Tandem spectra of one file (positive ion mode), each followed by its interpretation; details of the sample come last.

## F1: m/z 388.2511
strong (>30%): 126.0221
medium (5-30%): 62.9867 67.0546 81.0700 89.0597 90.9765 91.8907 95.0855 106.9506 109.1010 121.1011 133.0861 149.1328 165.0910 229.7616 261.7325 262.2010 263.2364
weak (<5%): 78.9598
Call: Best ion formula, uncertain: C20H38NO4S+. Likely class: Fatty Acyls. Elutes at 5.5 min.
Fragment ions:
67.0546: C5H7+
81.0700: C6H9+
95.0855: C7H11+
109.1010: C8H13+
121.1011: C9H13+
126.0221: C2H8NO3S+
149.1328: C11H17+
165.0910: C10H13O2+
262.2010: C13H28NO4+ (loss of C7H10S)
263.2364: C18H31O+ (loss of C2H7NO3S)

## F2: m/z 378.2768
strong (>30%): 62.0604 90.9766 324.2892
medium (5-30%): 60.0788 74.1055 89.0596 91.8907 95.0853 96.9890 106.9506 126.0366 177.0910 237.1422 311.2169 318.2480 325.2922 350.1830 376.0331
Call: Low-mass fragments fit 95.0853 C7H11+, 89.0596 C4H9O2+, 62.0604 C2H8NO+. Elutes at 5.4 min.

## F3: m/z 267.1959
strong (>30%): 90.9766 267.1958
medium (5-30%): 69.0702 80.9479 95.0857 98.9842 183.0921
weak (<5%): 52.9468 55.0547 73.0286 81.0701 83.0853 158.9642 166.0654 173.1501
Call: Low-mass fragments fit 95.0857 C7H11+, 83.0853 C6H11+, 81.0701 C6H9+, 73.0286 C3H5O2+, 69.0702 C5H9+, 55.0547 C4H7+. Elutes at 6.1 min.

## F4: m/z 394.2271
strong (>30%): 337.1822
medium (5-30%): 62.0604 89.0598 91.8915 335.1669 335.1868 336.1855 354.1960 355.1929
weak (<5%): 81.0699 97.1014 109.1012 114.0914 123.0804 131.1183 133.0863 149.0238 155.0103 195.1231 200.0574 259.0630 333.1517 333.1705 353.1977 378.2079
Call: Low-mass fragments fit 89.0598 C4H9O2+, 62.0604 C2H8NO+. Elutes at 5.9 min.

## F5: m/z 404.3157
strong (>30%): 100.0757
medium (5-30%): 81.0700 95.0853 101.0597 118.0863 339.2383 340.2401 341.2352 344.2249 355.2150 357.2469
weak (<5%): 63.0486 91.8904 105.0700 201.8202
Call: Ion C25H42NO3+, likely [M+H]+ of C25H41NO3; structure open. Elutes at 6.1 min.
Fragment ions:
81.0700: C6H9+
95.0853: C7H11+
100.0757: C5H10NO+
101.0597: C5H9O2+
105.0700: C8H9+
118.0863: C5H12NO2+

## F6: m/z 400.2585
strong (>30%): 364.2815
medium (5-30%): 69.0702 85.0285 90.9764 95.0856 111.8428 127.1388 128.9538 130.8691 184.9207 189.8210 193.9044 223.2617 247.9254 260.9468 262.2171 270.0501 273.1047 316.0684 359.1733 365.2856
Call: Neutral losses: HCl to 364.2815. Low-mass fragments fit 95.0856 C7H11+, 85.0285 C4H5O2+, 69.0702 C5H9+. Elutes at 5.3 min.

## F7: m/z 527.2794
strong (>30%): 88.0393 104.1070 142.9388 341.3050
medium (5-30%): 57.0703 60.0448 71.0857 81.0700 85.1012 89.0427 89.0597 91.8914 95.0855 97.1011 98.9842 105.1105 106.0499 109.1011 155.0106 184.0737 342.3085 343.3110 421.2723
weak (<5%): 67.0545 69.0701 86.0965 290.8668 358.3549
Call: Low-mass fragments fit 109.1011 C8H13+, 106.0499 C3H8NO3+, 104.1070 C5H14NO+, 97.1011 C7H13+, 95.0855 C7H11+, 89.0597 C4H9O2+, 88.0393 C3H6NO2+, 85.1012 C6H13+, 81.0700 C6H9+, 71.0857 C5H11+, 60.0448 C2H6NO+, 57.0703 C4H9+. Elutes at 5.8 min.

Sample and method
Sample origin: Homo sapiens
Mass spectrometer: Q Exactive
Preparation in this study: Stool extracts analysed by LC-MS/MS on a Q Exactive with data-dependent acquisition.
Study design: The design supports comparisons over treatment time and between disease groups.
Material: feces
Clinical group: Crohn's disease
Time: week 1
Data set: Untargeted Metabolomics Samples UCSD
Tags: untargeted metabolomics, LCMS
MassIVE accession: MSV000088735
